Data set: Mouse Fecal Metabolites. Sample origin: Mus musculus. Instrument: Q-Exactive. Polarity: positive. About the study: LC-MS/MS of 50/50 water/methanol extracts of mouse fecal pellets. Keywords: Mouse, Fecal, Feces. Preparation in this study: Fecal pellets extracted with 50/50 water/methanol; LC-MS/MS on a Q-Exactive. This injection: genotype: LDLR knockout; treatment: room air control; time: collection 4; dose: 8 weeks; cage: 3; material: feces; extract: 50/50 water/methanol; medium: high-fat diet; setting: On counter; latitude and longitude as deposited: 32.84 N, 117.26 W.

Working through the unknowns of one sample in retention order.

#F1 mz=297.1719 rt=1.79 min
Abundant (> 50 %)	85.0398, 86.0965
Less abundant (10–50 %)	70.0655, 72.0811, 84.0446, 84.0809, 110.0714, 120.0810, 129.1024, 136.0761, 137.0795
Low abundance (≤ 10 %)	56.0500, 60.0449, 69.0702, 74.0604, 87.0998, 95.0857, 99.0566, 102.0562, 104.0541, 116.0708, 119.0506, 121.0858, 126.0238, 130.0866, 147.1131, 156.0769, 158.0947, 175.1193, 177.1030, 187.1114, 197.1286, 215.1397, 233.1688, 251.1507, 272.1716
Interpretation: Small ions: 120.0810 C8H10N+, 86.0965 C5H12N+, 85.0398 C3H5N2O+, 84.0809 C5H10N+, 84.0446 C4H6NO+, 74.0604 C3H8NO+, 72.0811 C4H10N+, 70.0655 C4H8N+, 69.0702 C5H9+. Often a marker: 120.0810 (phenylalanine immonium), 86.0965 (leucine or isoleucine immonium), 84.0809 (lysine or pipecolate immonium); isomers are possible.

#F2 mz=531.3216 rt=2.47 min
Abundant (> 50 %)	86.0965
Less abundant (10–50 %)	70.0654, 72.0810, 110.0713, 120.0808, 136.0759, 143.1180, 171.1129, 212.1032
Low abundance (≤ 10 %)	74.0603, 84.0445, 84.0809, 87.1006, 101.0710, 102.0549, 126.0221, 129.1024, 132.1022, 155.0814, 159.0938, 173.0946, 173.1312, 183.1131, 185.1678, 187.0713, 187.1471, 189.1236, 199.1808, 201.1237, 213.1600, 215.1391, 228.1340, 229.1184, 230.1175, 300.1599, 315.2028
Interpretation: Small ions: 120.0808 C8H10N+, 102.0549 C4H8NO2+, 86.0965 C5H12N+, 84.0809 C5H10N+, 84.0445 C4H6NO+, 74.0603 C3H8NO+, 72.0810 C4H10N+, 70.0654 C4H8N+. Often a marker: 86.0965 (leucine or isoleucine immonium), 70.0654 (proline immonium); isomers are possible.

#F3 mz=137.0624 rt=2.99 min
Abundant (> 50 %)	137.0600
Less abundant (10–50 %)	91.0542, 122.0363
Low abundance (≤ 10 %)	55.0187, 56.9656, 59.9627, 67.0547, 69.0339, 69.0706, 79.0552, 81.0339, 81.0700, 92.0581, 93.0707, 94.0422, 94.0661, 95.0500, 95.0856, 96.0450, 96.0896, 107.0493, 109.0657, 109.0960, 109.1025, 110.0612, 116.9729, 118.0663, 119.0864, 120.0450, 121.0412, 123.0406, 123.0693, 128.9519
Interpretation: Small ions: 109.0657 C7H9O+, 95.0500 C6H7O+, 93.0707 C7H9+, 79.0552 C6H7+.

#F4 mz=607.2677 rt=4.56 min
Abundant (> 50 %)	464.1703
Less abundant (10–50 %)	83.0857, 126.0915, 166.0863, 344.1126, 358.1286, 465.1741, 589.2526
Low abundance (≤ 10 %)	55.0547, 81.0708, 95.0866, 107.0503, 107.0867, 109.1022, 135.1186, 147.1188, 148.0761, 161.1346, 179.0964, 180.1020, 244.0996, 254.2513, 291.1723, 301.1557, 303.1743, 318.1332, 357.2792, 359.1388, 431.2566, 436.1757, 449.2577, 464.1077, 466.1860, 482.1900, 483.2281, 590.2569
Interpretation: Small ions: 83.0857 C6H11+, 81.0708 C6H9+, 55.0547 C4H7+.

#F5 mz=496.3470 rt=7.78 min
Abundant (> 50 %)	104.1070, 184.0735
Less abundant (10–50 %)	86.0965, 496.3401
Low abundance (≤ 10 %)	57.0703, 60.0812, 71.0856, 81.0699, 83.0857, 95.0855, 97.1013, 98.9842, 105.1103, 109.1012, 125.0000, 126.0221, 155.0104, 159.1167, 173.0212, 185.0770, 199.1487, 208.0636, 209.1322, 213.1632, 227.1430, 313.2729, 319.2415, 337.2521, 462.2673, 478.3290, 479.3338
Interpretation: Small ions: 104.1070 C5H14NO+, 86.0965 C5H12N+. Often a marker: 104.1070 (choline); isomers are possible.
